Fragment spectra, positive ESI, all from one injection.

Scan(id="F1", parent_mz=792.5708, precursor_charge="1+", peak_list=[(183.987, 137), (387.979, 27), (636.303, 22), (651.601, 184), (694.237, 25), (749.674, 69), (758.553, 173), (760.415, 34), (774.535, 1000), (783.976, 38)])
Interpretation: Ion formula probably C42H83NO10P+. Elutes at 38.7 min.

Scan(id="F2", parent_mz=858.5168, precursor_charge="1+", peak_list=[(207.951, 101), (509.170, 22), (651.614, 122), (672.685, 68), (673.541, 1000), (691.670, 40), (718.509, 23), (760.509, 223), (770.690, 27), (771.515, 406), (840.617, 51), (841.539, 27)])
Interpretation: C46H78NNaO10P+; most likely C46H78NO10P as [M+Na]+. No structure assigned. Class: Glycerophospholipids. This scan alone may not settle the call. Estimated probability 0.91. Elutes at 40.7 min.

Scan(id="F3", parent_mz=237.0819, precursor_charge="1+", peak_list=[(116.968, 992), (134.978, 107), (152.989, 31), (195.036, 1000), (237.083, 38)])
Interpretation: Likely calcium adduct ion: CaC8H21O3S+. Estimated probability 0.93. Elutes at 41.7 min.

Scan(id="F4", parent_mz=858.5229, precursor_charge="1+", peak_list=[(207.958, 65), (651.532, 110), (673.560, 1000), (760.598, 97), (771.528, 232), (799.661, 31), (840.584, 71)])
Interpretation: Ion formula C46H78NNaO10P+; adduct and structure open. This scan alone may not settle the call. Elutes at 42.9 min.

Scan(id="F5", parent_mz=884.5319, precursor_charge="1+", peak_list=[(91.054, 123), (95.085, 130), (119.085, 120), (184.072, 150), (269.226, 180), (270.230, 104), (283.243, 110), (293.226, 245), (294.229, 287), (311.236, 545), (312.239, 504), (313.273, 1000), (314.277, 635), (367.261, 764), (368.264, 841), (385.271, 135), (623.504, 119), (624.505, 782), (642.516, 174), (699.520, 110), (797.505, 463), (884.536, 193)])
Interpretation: Ion formula probably C46H78NO15+. Estimated probability 0.53. Elutes at 42.9 min.
Peak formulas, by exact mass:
884.536 C46H78NO15+ (precursor)
797.505 C43H73O13+ loss of C3H5NO2
699.520 C43H71O7+
624.505 C33H70NO9+
623.504 C41H67O4+
385.271 C25H37O3+
368.264 C17H38NO7+
367.261 C25H35O2+
313.273 C19H37O3+
311.236 C22H31O+
293.226 C22H29+
283.243 C21H31+
269.226 C20H29+
184.072 C9H12O4+•
119.085 C9H11+
95.085 C7H11+
91.054 C7H7+

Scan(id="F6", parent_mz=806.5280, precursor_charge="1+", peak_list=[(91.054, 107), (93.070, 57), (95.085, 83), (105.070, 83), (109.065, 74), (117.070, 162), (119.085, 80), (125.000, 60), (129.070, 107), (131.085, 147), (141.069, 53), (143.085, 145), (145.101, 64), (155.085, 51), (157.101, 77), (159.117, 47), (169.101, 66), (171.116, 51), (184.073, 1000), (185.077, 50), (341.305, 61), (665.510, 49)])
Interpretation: Probably PE 40:7;O, C45H76NO9P, as [M+H]+. Estimated probability 0.79. Elutes at 43.2 min.
Peak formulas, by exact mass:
341.305 C21H41O3+
184.073 C5H15NO4P+
171.116 C13H15+
169.101 C13H13+
159.117 C12H15+
157.101 C12H13+
155.085 C12H11+
145.101 C11H13+
143.085 C11H11+
141.069 C11H9+
131.085 C10H11+
129.070 C10H9+
125.000 C2H6O4P+
119.085 C9H11+
117.070 C9H9+
109.065 C7H9O+
105.070 C8H9+
95.085 C7H11+
93.070 C7H9+
91.054 C7H7+

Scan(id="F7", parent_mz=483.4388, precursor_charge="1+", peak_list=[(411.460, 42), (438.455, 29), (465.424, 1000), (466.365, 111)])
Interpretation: Ion formula probably C30H59O4+. Elutes at 43.4 min.

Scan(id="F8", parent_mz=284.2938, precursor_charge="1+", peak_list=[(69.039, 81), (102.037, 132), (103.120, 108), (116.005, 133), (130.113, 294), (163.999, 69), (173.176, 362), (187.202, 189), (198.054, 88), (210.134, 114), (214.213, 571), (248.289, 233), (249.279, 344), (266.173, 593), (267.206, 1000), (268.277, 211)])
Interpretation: Ion formula probably C18H38NO+. Elutes at 44.5 min.

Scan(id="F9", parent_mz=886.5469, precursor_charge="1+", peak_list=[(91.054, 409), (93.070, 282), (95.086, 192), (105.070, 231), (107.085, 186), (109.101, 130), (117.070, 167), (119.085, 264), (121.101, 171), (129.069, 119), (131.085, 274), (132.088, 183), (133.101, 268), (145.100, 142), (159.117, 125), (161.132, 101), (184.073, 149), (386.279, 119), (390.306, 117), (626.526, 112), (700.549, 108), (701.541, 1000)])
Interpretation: By mass alone: 161.132 C12H17+, 159.117 C12H15+, 145.100 C11H13+, 133.101 C10H13+, 131.085 C10H11+, 129.069 C10H9+, 121.101 C9H13+, 119.085 C9H11+, 117.070 C9H9+, 109.101 C8H13+, 107.085 C8H11+, 105.070 C8H9+, 95.086 C7H11+, 93.070 C7H9+, 91.054 C7H7+. Possible markers: 91.054 (benzyl or tropylium). Elutes at 46.4 min.

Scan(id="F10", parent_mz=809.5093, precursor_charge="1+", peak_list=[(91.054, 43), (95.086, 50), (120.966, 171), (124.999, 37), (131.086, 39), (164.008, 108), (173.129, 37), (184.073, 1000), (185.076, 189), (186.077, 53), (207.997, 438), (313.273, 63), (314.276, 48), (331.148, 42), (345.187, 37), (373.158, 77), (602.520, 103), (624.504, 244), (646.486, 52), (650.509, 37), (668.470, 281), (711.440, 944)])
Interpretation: Tentatively the lipid PS 38:6 (C44H74NO10P, [M+H]+). The selected precursor is its M+1 isotope peak. Estimated probability 0.50. Elutes at 46.6 min.

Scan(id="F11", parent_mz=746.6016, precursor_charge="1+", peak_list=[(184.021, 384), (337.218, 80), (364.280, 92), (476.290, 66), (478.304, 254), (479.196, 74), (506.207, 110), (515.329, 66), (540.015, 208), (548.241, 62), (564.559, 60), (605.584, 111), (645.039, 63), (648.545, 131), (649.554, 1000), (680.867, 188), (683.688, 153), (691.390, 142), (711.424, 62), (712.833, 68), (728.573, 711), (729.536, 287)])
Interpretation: Tentatively the lipid PE O-37:1 (C42H84NO7P, [M+H]+). Estimated probability 0.58. Elutes at 47.3 min.
Peak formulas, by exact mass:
649.554 C37H78O6P+ loss of C5H7NO
648.545 C40H75NO3P+ loss of C2H10O4
605.584 C40H77O3+

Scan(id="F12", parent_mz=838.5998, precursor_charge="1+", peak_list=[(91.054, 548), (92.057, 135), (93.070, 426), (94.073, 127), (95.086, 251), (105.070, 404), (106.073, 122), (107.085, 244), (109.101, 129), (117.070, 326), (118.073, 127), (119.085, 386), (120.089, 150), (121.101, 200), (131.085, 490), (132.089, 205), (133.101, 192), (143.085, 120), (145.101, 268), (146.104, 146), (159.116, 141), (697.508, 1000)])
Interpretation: By mass alone: 159.116 C12H15+, 145.101 C11H13+, 143.085 C11H11+, 133.101 C10H13+, 131.085 C10H11+, 121.101 C9H13+, 119.085 C9H11+, 117.070 C9H9+, 109.101 C8H13+, 107.085 C8H11+, 105.070 C8H9+, 95.086 C7H11+, 93.070 C7H9+, 91.054 C7H7+. Possible markers: 91.054 (benzyl or tropylium). Elutes at 47.5 min.

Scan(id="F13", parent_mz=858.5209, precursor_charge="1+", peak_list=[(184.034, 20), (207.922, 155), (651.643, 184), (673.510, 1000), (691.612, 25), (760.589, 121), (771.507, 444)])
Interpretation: Tentatively the lipid PS 40:6 (C46H78NO10P, [M+Na]+). Another ion of the same compound would help confirm this. Estimated probability 0.65. Elutes at 50.2 min.

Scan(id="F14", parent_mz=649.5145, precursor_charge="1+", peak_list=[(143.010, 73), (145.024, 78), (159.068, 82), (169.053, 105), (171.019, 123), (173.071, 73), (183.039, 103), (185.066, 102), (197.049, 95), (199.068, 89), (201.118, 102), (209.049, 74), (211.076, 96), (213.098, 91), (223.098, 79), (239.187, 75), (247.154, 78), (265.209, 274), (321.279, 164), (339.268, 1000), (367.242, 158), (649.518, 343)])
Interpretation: Ion formula probably C43H69O4+. Elutes at 52.6 min.
Peak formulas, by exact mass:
649.518 C43H69O4+ (precursor)
339.268 C24H35O+
321.279 C21H37O2+
211.076 C14H11O2+

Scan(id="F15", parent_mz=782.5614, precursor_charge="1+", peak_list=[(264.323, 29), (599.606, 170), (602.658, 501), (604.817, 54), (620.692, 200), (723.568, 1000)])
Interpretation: Probably PC 34:1, C42H82NO8P, as [M+Na]+. This scan alone may not settle the call. Estimated probability 0.79. Elutes at 54.8 min.
Peak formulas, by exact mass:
723.568 C41H81NaO6P+ loss of CHNO2

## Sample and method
Source: Mus musculus
MS platform: LTQ Orbitrap Velos
Preparation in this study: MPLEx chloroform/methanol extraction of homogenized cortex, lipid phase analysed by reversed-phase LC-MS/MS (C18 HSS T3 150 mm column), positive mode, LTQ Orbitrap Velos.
Extract: MPLEx chloroform/methanol, lipid phase
Material: brain cortex
Time: 2 days
Method: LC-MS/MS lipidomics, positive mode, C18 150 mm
Strain: C57BL/6J
Treatment: mock (PBS)
Data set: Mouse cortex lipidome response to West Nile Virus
